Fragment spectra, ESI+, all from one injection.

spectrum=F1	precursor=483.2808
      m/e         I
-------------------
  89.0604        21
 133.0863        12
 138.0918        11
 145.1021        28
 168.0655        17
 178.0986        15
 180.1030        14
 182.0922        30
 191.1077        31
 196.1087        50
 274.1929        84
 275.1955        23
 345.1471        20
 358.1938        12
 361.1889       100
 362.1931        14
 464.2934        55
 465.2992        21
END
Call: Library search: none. No formula scored well. Low-mass fragments fit 168.0655 C8H10NO3+, 138.0918 C8H12NO+, 133.0863 C6H13O3+, 89.0604 C4H9O2+. Possible markers: 89.0604 (polyethylene glycol unit). Eluted at 4.4 min.

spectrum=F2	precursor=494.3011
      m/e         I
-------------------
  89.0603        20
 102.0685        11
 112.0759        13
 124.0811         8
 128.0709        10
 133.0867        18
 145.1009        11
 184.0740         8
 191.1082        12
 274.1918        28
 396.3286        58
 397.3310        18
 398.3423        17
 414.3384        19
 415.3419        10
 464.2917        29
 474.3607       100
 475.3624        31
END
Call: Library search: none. No formula scored well. Precursor loses CH2O to 464.2917. Low-mass fragments fit 145.1009 C11H13+, 128.0709 C6H10NO2+, 112.0759 C6H10NO+, 89.0603 C4H9O2+. Possible markers: 89.0603 (polyethylene glycol unit). Eluted at 4.5 min.

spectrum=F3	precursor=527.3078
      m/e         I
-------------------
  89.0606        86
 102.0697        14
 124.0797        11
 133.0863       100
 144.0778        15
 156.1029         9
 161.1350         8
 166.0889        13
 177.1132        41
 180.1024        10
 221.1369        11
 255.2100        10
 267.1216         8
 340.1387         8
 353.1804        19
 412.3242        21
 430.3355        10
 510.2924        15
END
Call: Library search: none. No formula scored well. Low-mass fragments fit 133.0863 C6H13O3+. Possible markers: 133.0863 (polyethylene glycol unit). Eluted at 4.5 min.

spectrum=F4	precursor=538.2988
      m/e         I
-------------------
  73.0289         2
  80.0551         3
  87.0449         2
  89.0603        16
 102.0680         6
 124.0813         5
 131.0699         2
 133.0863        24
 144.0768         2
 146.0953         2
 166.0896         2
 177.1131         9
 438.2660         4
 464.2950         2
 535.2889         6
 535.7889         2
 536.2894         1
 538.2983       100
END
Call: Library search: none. No formula scored well. Low-mass fragments fit 146.0953 C10H12N+, 133.0863 C6H13O3+, 89.0603 C4H9O2+, 73.0289 C3H5O2+. Possible markers: 133.0863 (polyethylene glycol unit), 89.0603 (polyethylene glycol unit). Eluted at 4.5 min.

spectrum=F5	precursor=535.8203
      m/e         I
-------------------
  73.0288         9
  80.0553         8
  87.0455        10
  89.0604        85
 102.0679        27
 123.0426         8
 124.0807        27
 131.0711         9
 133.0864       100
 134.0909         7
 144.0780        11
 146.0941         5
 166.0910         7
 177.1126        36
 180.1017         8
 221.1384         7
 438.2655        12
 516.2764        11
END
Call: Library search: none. No formula scored well. Low-mass fragments fit 133.0864 C6H13O3+, 89.0604 C4H9O2+, 73.0288 C3H5O2+. Possible markers: 133.0864 (polyethylene glycol unit), 89.0604 (polyethylene glycol unit). Eluted at 4.5 min.

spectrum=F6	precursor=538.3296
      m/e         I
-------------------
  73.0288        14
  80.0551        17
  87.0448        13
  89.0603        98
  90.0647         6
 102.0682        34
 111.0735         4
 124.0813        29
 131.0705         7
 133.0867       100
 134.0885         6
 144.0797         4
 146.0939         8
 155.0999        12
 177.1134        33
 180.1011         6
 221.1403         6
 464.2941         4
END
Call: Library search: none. No formula scored well. Low-mass fragments fit 131.0705 C6H11O3+, 89.0603 C4H9O2+, 87.0448 C4H7O2+, 73.0288 C3H5O2+. Possible markers: 89.0603 (polyethylene glycol unit). Eluted at 4.5 min.

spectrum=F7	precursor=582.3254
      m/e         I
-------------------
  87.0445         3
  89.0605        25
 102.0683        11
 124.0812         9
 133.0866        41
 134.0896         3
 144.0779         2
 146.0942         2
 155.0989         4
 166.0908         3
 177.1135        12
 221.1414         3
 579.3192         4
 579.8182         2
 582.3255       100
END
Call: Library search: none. No formula scored well. Low-mass fragments fit 89.0605 C4H9O2+, 87.0445 C4H7O2+. Possible markers: 89.0605 (polyethylene glycol unit). Eluted at 4.6 min.

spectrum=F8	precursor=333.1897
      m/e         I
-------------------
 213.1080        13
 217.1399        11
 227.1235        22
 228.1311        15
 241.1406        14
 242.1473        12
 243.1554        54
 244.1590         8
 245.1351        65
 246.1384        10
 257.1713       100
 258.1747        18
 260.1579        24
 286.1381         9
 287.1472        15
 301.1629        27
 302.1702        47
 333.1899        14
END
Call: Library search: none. No formula scored well. Precursor loses CH4O to 301.1629, C2H6O to 287.1472. Eluted at 4.7 min.

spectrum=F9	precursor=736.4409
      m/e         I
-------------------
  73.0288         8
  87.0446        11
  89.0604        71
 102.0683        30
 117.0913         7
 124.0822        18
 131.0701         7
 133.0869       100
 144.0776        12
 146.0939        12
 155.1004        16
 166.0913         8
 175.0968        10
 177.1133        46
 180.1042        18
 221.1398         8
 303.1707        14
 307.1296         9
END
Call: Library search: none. No formula scored well. Low-mass fragments fit 117.0913 C6H13O2+, 89.0604 C4H9O2+, 87.0446 C4H7O2+, 73.0288 C3H5O2+. Possible markers: 89.0604 (polyethylene glycol unit). Eluted at 4.8 min.

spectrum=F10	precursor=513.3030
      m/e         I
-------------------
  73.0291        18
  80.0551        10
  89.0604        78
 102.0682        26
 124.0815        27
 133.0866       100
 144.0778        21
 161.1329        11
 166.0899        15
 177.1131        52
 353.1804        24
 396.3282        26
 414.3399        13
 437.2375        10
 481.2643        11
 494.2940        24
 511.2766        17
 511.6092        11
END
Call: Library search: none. No formula scored well. Low-mass fragments fit 161.1329 C12H17+, 89.0604 C4H9O2+, 73.0291 C3H5O2+. Possible markers: 89.0604 (polyethylene glycol unit). Eluted at 4.8 min.

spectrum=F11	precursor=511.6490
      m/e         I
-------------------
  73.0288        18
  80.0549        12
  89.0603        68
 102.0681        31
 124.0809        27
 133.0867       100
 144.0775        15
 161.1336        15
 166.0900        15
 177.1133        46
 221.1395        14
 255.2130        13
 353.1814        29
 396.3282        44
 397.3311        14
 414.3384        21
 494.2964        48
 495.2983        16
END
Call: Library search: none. No formula scored well. Low-mass fragments fit 89.0603 C4H9O2+, 73.0288 C3H5O2+. Possible markers: 89.0603 (polyethylene glycol unit). Eluted at 4.9 min.

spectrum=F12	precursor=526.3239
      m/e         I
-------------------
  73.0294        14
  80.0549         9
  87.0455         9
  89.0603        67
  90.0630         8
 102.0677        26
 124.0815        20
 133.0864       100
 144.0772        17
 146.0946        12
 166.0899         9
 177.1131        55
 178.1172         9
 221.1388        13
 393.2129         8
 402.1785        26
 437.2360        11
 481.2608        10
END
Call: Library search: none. No formula scored well. Low-mass fragments fit 133.0864 C6H13O3+, 89.0603 C4H9O2+. Possible markers: 133.0864 (polyethylene glycol unit), 89.0603 (polyethylene glycol unit). Eluted at 4.9 min.

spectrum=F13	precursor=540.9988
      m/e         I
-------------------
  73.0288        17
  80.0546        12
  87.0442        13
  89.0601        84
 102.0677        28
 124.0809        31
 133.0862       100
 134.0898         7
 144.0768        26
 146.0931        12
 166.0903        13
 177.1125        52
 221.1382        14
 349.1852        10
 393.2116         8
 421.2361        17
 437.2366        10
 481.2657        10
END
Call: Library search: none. No formula scored well. Low-mass fragments fit 133.0862 C6H13O3+, 89.0601 C4H9O2+, 87.0442 C4H7O2+, 73.0288 C3H5O2+. Possible markers: 133.0862 (polyethylene glycol unit), 89.0601 (polyethylene glycol unit). Eluted at 4.9 min.

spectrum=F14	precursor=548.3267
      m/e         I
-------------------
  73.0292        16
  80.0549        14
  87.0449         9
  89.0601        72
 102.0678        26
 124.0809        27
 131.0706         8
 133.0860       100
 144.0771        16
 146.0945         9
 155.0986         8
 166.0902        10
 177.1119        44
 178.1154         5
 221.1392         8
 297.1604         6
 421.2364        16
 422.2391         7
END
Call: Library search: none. No formula scored well. Low-mass fragments fit 133.0860 C6H13O3+, 131.0706 C6H11O3+, 89.0601 C4H9O2+, 73.0292 C3H5O2+. Possible markers: 133.0860 (polyethylene glycol unit), 89.0601 (polyethylene glycol unit). Eluted at 4.9 min.

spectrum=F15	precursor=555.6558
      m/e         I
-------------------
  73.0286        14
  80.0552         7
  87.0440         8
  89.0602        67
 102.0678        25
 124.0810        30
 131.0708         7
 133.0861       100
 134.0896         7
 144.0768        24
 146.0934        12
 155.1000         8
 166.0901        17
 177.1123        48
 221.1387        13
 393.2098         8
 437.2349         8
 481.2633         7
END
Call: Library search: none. No formula scored well. Low-mass fragments fit 133.0861 C6H13O3+, 131.0708 C6H11O3+, 89.0602 C4H9O2+, 87.0440 C4H7O2+, 73.0286 C3H5O2+. Possible markers: 133.0861 (polyethylene glycol unit), 89.0602 (polyethylene glycol unit). Eluted at 4.9 min.

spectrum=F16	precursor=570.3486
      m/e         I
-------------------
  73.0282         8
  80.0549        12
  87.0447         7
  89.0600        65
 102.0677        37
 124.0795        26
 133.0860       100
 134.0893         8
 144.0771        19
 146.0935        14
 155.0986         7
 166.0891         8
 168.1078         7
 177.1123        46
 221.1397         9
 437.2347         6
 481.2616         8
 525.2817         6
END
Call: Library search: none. No formula scored well. Low-mass fragments fit 133.0860 C6H13O3+, 89.0600 C4H9O2+, 87.0447 C4H7O2+, 73.0282 C3H5O2+. Possible markers: 133.0860 (polyethylene glycol unit), 89.0600 (polyethylene glycol unit). Eluted at 5.0 min.

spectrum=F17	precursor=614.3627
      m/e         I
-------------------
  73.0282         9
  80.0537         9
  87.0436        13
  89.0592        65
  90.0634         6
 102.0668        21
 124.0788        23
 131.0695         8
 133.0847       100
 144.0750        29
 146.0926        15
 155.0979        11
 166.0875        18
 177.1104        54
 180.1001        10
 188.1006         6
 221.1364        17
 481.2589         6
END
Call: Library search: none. No formula scored well. Low-mass fragments fit 89.0592 C4H9O2+, 87.0436 C4H7O2+, 73.0282 C3H5O2+. Possible markers: 89.0592 (polyethylene glycol unit). Eluted at 5.0 min.

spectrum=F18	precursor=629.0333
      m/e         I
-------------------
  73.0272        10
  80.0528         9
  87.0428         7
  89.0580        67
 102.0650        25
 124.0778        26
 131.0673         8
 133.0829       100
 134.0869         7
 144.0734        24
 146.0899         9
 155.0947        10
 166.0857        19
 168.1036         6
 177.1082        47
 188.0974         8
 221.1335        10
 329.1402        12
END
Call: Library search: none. No formula scored well. Low-mass fragments fit 102.0650 C3H8N3O+, 87.0428 C4H7O2+, 73.0272 C3H5O2+. Eluted at 5.0 min.

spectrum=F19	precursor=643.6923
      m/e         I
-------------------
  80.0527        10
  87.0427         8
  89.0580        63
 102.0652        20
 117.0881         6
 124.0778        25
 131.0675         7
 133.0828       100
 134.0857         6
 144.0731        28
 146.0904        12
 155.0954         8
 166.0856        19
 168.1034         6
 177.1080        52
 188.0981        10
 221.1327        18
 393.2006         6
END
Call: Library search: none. No formula scored well. Low-mass fragments fit 102.0652 C3H8N3O+, 87.0427 C4H7O2+. Eluted at 5.0 min.

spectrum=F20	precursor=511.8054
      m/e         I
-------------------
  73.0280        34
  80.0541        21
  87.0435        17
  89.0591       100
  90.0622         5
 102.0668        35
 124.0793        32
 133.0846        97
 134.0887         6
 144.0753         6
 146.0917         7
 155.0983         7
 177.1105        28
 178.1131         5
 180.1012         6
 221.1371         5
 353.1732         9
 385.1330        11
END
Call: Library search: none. No formula scored well. Low-mass fragments fit 144.0753 C5H10N3O2+, 89.0591 C4H9O2+, 87.0435 C4H7O2+, 73.0280 C3H5O2+. Possible markers: 89.0591 (polyethylene glycol unit). Eluted at 5.1 min.

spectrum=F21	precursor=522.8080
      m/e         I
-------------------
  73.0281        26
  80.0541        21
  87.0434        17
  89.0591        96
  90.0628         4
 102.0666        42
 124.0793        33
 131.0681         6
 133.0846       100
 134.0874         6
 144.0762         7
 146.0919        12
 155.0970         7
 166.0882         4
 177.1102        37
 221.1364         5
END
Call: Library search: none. No formula scored well. Low-mass fragments fit 89.0591 C4H9O2+, 87.0434 C4H7O2+, 73.0281 C3H5O2+. Possible markers: 89.0591 (polyethylene glycol unit). Eluted at 5.1 min.

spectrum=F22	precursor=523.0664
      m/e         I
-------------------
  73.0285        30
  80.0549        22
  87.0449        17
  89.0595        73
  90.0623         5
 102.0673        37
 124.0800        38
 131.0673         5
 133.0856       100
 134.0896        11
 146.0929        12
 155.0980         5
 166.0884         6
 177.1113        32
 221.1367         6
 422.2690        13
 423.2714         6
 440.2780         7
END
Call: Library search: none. No formula scored well. Low-mass fragments fit 89.0595 C4H9O2+, 73.0285 C3H5O2+. Possible markers: 89.0595 (polyethylene glycol unit). Eluted at 5.1 min.

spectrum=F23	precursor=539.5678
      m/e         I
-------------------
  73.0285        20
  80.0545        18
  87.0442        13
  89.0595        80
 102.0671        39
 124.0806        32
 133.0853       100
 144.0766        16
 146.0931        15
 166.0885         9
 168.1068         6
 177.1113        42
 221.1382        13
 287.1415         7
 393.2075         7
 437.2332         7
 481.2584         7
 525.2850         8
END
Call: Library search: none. No formula scored well. Low-mass fragments fit 89.0595 C4H9O2+, 87.0442 C4H7O2+, 73.0285 C3H5O2+. Possible markers: 89.0595 (polyethylene glycol unit). Eluted at 5.1 min.

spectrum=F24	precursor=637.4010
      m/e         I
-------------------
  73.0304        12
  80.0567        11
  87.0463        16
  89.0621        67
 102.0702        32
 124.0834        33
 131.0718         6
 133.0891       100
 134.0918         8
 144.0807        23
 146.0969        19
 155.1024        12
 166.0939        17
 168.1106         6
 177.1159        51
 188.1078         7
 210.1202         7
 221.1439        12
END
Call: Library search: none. No formula scored well. Low-mass fragments fit 146.0969 C10H12N+, 144.0807 C10H10N+. Eluted at 5.3 min.

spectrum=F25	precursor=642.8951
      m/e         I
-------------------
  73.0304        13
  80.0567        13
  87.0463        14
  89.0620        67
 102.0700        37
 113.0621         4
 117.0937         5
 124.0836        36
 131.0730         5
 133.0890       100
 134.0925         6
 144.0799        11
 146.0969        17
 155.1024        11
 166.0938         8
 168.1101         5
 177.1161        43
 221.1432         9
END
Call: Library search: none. No formula scored well. Low-mass fragments fit 146.0969 C10H12N+, 144.0799 C10H10N+. Eluted at 5.3 min.

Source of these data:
Study organism: Homo sapiens
Mass spectrometer: maXis
Extract: ethanol
Method: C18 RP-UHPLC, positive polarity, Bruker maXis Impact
Study: CIAO C18-LC-MS/MS Positive Polarity
Repository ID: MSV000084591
